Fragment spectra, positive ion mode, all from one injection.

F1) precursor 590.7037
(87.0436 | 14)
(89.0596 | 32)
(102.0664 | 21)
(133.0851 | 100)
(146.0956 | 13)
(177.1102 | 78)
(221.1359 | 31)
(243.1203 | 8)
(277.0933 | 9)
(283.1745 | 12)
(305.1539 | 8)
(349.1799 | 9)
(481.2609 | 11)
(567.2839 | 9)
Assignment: Small ions: 146.0956 C10H12N+, 89.0596 C4H9O2+, 87.0436 C4H7O2+. Commonly read as 89.0596 (polyethylene glycol unit), though other structures fit. RT 3.8 min.

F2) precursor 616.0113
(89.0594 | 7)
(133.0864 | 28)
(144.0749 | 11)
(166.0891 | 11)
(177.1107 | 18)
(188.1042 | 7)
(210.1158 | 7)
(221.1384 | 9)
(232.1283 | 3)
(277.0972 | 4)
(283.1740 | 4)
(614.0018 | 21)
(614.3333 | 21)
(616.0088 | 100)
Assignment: Small ions: 133.0864 C6H13O3+, 89.0594 C4H9O2+. Commonly read as 133.0864 (polyethylene glycol unit), 89.0594 (polyethylene glycol unit), though other structures fit. RT 3.8 min.

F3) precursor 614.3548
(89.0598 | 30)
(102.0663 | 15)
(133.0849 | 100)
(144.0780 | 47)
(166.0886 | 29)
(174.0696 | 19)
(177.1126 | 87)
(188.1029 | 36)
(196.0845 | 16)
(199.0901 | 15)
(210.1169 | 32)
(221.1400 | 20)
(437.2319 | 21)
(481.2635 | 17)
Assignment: Small ions: 89.0598 C4H9O2+. Commonly read as 89.0598 (polyethylene glycol unit), though other structures fit. RT 3.8 min.

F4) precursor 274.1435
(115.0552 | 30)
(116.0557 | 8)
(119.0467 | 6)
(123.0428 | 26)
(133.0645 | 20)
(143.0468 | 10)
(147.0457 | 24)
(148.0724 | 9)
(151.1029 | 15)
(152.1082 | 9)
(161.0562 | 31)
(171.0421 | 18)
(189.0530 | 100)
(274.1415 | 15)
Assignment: Tentative composition C16H20NO3+. This scan alone may not settle the call. RT 3.9 min.

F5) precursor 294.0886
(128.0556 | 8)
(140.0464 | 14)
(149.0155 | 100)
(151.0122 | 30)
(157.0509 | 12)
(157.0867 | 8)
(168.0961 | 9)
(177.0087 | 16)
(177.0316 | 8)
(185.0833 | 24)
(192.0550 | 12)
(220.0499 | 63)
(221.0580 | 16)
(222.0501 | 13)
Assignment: Likely formula C15H16ClNO3 ([M+H]+, ion C15H17ClNO3+). This scan alone may not settle the call. Confidence 0.79. RT 3.9 min.
Assigned peaks: 140.0464: C4H11ClNO2+ (C11H6O lost); 149.0155: C9H6Cl+ (C6H11NO3 lost); 157.0509: C10H7NO+•; 177.0087: C10H6ClO+ (C5H11NO2 lost); 177.0316: C7H10ClO3+ (C8H7N lost); 185.0833: C12H11NO+•

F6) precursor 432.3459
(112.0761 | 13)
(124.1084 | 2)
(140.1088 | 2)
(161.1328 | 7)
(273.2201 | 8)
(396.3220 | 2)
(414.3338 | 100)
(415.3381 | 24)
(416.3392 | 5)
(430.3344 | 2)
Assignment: Ion formula C27H46NO3+; adduct and structure open. This scan alone may not settle the call. Confidence 0.91. RT 3.9 min.
Assigned peaks: 112.0761: C6H10NO+; 161.1328: C12H17+; 273.2201: C19H29O+ (C8H17NO2 lost); 414.3338: C27H44NO2+ (H2O lost)

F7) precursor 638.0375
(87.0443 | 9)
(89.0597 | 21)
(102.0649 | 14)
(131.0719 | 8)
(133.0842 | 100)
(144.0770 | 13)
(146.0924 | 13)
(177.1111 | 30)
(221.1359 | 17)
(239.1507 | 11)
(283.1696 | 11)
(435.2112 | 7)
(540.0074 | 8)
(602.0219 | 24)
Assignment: Small ions: 89.0597 C4H9O2+, 87.0443 C4H7O2+. Commonly read as 89.0597 (polyethylene glycol unit), though other structures fit. RT 3.9 min.

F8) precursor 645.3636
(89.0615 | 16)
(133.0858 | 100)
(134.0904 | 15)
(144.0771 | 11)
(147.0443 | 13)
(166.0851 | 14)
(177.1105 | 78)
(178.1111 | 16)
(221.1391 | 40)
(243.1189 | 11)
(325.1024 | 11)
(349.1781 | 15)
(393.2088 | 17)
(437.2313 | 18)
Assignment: Small ions: 133.0858 C6H13O3+. Commonly read as 133.0858 (polyethylene glycol unit), though other structures fit. RT 3.9 min.

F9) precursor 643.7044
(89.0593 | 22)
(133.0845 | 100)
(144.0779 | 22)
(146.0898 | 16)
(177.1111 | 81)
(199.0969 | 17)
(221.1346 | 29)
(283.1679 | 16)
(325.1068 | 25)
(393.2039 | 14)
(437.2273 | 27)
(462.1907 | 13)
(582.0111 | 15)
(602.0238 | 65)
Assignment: Small ions: 89.0593 C4H9O2+. Commonly read as 89.0593 (polyethylene glycol unit), though other structures fit. RT 3.9 min.

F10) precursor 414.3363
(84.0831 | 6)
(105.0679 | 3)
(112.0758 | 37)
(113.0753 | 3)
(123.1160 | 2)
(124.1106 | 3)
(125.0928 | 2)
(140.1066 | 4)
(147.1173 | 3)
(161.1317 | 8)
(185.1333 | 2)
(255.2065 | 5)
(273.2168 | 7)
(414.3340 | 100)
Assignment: Likely formula C27H43NO2 ([M+H]+, ion C27H44NO2+). This scan alone may not settle the call. Confidence 0.72. RT 4.0 min.
Structure candidates for C27H43NO2 [M+H]+, most likely first: 0.19 CC(C)CCCC(C)C1CCC2C3CC(=O)C4=CC(=NO)CCC4(C)C3CCC12C; 0.08 CC(CC1CCN(C)C1=O)C1CCC2C3CC=C4CC(O)CCC4(C)C3CCC12C; 0.07 CC(C)CCCC(C)C1CCC2C3CC(=O)C4=CNC(=O)CCC4(C)C3CCC12C; 0.05 CC(CN1CCC(=O)CC1)C1CCC2C3CC=C4CC(O)CCC4(C)C3CCC12C; 0.61 not listed
Assigned peaks: 112.0758: C6H10NO+; 123.1160: C9H15+; 140.1066: C8H14NO+; 147.1173: C11H15+; 161.1317: C12H17+; 414.3340: C27H44NO2+ (precursor)

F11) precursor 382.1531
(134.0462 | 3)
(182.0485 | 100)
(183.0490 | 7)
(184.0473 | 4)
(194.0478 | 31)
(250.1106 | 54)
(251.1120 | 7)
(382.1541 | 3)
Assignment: [M+H]+ of C16H23N5O4S, probably CSc1nc(NCC=C(C)C)c2ncn(C3OC(CO)C(O)C3O)c2n1. Likely class: Purine nucleosides. Confidence 0.75. RT 4.0 min.
Structure candidates for C16H23N5O4S [M+H]+, most likely first: 0.75 CSc1nc(NCC=C(C)C)c2ncn(C3OC(CO)C(O)C3O)c2n1; 0.25 not listed
Assigned peaks: 194.0478: C6H12NO4S+ (C10H12N4 lost); 382.1541: C16H24N5O4S+ (precursor)

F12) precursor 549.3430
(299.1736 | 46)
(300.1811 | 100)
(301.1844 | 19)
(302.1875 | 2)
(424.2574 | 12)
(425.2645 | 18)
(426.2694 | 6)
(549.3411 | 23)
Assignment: Likely formula C32H44N4O4 ([M+H]+, ion C32H45N4O4+). This scan alone may not settle the call. Confidence 0.88. RT 4.1 min.
Assigned peaks: 299.1736: C18H23N2O2+; 300.1811: C18H24N2O2+•; 424.2574: C25H34N3O3+ (C7H11NO lost); 425.2645: C25H35N3O3+•; 549.3411: C32H45N4O4+ (precursor)

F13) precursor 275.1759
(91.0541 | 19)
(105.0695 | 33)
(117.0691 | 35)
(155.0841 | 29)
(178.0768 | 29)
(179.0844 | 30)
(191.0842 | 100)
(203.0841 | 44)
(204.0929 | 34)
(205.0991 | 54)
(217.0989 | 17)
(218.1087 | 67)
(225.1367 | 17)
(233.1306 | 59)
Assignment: Small ions: 117.0691 C9H9+, 105.0695 C8H9+, 91.0541 C7H7+. Commonly read as 91.0541 (benzyl or tropylium), though other structures fit. RT 4.1 min.

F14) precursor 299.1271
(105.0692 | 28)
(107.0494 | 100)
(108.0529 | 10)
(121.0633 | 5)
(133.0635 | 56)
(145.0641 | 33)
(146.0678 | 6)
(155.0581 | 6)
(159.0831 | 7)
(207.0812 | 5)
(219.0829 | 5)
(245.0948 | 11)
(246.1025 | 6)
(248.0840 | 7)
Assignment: [M+H]+ of C18H18O4; probably Enterolactone, O=C1OCC(Cc2cccc(O)c2)C1Cc1cccc(O)c1 or a near isomer. Likely class: Furanoid lignans. Confidence 0.88. RT 4.1 min.
Structure candidates for C18H18O4 [M+H]+, most likely first: 0.43 Enterolactone, O=C1OCC(Cc2cccc(O)c2)C1Cc1cccc(O)c1; 0.57 not listed
Assigned peaks: 105.0692: C8H9+ (C10H10O4 lost); 107.0494: C7H7O+ (C11H12O3 lost); 133.0635: C9H9O+ (C9H10O3 lost); 145.0641: C10H9O+ (C8H10O3 lost); 245.0948: C18H13O+ (3 H2O lost)

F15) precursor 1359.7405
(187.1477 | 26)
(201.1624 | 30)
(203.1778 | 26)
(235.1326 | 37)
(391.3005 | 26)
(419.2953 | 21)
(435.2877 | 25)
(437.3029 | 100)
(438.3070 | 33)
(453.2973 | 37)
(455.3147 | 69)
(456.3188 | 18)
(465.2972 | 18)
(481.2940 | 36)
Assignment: [M+H]+ of C72H110O24; probably Coreanoside F1, CC1CCC2(C(=O)OC3OC(CO)C(O)C(O)C3O)CCC3(C)C(=CCC4C5(C)CC(O)C(O)C(C)(C(=O)OC6C(O)CC7(C)C(CCC8(C)C7CC=C7C9C(C(=O)OC%10OC(CO)C(O)C(O)C%10O)(CCC(C)C9(C)O)CCC78C)C6(CO)C(=O)O)C5CCC43C)C2C1(C)O or a near isomer. Confidence 0.84. RT 4.3 min.
Structure candidates for C72H110O24 [M+H]+, most likely first: 0.26 Coreanoside F1, CC1CCC2(C(=O)OC3OC(CO)C(O)C(O)C3O)CCC3(C)C(=CCC4C5(C)CC(O)C(O)C(C)(C(=O)OC6C(O)CC7(C)C(CCC8(C)C7CC=C7C9C(C(=O)OC%10OC(CO)C(O)C(O)C%10O)(CCC(C)C9(C)O)CCC78C)C6(CO)C(=O)O)C5CCC43C)C2C1(C)O; 0.07 CC1(C)CCC2(C(=O)OC3OC(CO)C(O)C(O)C3O)CCC3(C)C(=CCC4C5(C)CC(O)C(O)C(C)(C(=O)OC6C(O)CC7(C)C(CCC8(C)C7CC=C7C9C(O)C(C)(C)CCC9(C(=O)OC9OC(CO)C(O)C(O)C9O)CCC78C)C6(CO)C(=O)O)C5CCC43C)C2C1O; 0.67 not listed
Assigned peaks: 187.1477: C14H19+; 201.1624: C15H21+; 203.1778: C15H23+; 235.1326: C14H19O3+; 391.3005: C28H39O+; 419.2953: C29H39O2+; 435.2877: C29H39O3+; 437.3029: C29H41O3+; 453.2973: C29H41O4+; 455.3147: C29H43O4+; 465.2972: C30H41O4+; 481.2940: C30H41O5+

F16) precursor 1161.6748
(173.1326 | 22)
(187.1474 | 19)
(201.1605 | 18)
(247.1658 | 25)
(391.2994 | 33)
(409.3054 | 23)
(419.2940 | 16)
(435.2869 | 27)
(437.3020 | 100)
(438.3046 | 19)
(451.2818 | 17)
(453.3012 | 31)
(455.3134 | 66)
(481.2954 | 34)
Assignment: Small ions: 173.1326 C13H17+. RT 4.3 min.

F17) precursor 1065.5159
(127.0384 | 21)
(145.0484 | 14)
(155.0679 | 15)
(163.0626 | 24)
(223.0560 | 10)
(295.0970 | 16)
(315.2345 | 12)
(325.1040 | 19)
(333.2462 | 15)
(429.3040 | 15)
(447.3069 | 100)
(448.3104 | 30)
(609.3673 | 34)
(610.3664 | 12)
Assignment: Ion formula C50H81O24+; adduct and structure open. This scan alone may not settle the call. RT 4.4 min.

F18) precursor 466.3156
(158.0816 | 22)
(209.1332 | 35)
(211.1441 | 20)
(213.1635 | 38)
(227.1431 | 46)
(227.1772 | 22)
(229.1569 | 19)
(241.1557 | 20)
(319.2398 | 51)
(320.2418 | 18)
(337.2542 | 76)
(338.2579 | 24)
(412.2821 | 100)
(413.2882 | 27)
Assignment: [M+H]+ of C26H43NO6, probably glycocholic acid, CC(CCC(=O)NCC(=O)O)C1CCC2C3C(O)CC4CC(O)CCC4(C)C3CC(O)C12C. Likely class: Steroids and steroid derivatives. This scan alone may not settle the call. Confidence 0.83. RT 4.5 min.
Structure candidates for C26H43NO6 [M+H]+, most likely first: 0.83 glycocholic acid, CC(CCC(=O)NCC(=O)O)C1CCC2C3C(O)CC4CC(O)CCC4(C)C3CC(O)C12C; 0.17 not listed
Assigned peaks: 158.0816: C7H12NO3+; 209.1332: C16H17+; 213.1635: C16H21+; 227.1431: C16H19O+; 229.1569: C16H21O+; 319.2398: C24H31+ (C2H13NO6 lost); 412.2821: C26H38NO3+ (3 H2O lost)

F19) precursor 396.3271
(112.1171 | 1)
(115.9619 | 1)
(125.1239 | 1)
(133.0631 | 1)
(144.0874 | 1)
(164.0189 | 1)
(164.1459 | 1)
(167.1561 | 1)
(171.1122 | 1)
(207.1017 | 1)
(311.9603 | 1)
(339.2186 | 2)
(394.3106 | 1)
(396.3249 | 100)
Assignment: Tentative composition C27H42NO+. This scan alone may not settle the call. RT 4.5 min.

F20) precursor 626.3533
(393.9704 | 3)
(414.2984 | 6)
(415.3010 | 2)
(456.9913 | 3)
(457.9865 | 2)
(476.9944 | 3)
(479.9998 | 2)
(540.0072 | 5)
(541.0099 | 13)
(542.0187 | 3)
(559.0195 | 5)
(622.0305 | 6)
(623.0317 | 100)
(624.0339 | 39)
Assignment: Ion formula C32H52NO11+; adduct and structure open. Some main peaks are unassigned, so the spectrum may be mixed. RT 4.5 min.

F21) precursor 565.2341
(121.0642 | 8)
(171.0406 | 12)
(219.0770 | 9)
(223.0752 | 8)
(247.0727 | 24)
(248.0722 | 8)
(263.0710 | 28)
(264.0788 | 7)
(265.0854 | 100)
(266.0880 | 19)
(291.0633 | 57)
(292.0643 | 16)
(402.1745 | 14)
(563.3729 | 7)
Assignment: Tentatively O=C(C=Cc1ccc2c(c1)C(C(=O)NCCc1ccc(O)cc1)C(c1ccc(O)cc1)O2)NCCc1ccc(O)cc1 or a related isomer (C34H32N2O6, [M+H]+). Likely class: 2-arylbenzofuran flavonoids. Confidence 0.52. RT 4.6 min.
Structure candidates for C34H32N2O6 [M+H]+, most likely first: 0.48 O=C(C=Cc1ccc2c(c1)C(C(=O)NCCc1ccc(O)cc1)C(c1ccc(O)cc1)O2)NCCc1ccc(O)cc1; 0.52 not listed
Assigned peaks: 121.0642: C8H9O+; 171.0406: C6H7N2O4+; 219.0770: C11H11N2O3+; 223.0752: C15H11O2+; 263.0710: C17H11O3+; 265.0854: C17H13O3+; 291.0633: C18H11O4+

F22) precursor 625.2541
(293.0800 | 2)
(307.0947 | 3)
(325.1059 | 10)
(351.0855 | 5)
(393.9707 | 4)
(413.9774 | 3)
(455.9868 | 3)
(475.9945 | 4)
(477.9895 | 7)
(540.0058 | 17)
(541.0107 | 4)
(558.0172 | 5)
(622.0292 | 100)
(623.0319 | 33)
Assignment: Tentative composition C36H37N2O8+. Some main peaks are unassigned, so the spectrum may be mixed. RT 4.7 min.

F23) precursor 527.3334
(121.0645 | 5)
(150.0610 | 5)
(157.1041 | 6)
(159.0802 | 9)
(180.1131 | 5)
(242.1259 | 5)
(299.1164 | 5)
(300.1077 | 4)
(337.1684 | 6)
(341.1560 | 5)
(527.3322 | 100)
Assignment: Ion formula C30H48NaO6+; adduct and structure open. This scan alone may not settle the call. RT 4.7 min.

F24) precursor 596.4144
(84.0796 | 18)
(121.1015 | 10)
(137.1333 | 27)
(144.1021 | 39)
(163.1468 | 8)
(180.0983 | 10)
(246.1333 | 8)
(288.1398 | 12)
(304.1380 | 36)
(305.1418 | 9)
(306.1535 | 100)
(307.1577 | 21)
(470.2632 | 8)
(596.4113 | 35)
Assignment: Small ions: 144.1021 C7H14NO2+, 121.1015 C9H13+. RT 4.9 min.

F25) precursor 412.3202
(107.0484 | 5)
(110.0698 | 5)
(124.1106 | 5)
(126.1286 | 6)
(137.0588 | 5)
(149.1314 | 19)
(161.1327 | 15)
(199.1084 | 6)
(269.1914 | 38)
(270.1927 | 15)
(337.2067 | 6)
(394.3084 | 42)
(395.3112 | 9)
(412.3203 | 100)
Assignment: Ion formula C27H42NO2+; adduct and structure open. This scan alone may not settle the call. RT 4.9 min.

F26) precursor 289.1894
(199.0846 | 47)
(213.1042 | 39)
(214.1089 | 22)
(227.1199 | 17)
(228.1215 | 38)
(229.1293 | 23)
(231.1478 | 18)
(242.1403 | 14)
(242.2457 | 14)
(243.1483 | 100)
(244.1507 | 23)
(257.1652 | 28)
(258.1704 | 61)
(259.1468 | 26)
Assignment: Precursor loses C2H6O to 243.1483. RT 5.0 min.

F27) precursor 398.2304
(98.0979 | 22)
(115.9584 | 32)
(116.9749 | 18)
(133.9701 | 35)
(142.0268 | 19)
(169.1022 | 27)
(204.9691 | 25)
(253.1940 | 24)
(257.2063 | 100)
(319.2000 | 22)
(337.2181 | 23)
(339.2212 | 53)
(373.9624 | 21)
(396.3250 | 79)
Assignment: Tentative composition C17H37NO7P+. RT 5.0 min.

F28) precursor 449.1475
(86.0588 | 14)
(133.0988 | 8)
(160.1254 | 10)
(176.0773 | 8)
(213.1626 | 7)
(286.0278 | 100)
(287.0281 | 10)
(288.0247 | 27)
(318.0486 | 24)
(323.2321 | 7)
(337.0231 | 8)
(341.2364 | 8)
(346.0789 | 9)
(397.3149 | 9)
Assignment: Ion formula C22H26ClN2O6+; adduct and structure open. This scan alone may not settle the call. RT 5.0 min.

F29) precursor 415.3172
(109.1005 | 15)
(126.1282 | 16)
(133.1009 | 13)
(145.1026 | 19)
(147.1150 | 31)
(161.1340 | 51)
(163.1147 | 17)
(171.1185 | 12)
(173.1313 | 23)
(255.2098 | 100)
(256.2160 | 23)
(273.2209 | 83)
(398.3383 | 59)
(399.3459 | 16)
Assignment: Ion formula C27H43O3+; adduct and structure open. This scan alone may not settle the call. RT 5.0 min.

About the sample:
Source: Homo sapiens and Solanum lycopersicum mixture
MS platform: maXis
Preparation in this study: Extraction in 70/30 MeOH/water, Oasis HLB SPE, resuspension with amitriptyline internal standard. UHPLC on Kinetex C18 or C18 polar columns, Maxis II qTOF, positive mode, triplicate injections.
Sample metadata: extract: 70/30 methanol/water, SPE Oasis HLB; serum percent: 20; material: mixture of human serum (NIST SRM 1950), human fecal extracts and tomato seedling extract
Project: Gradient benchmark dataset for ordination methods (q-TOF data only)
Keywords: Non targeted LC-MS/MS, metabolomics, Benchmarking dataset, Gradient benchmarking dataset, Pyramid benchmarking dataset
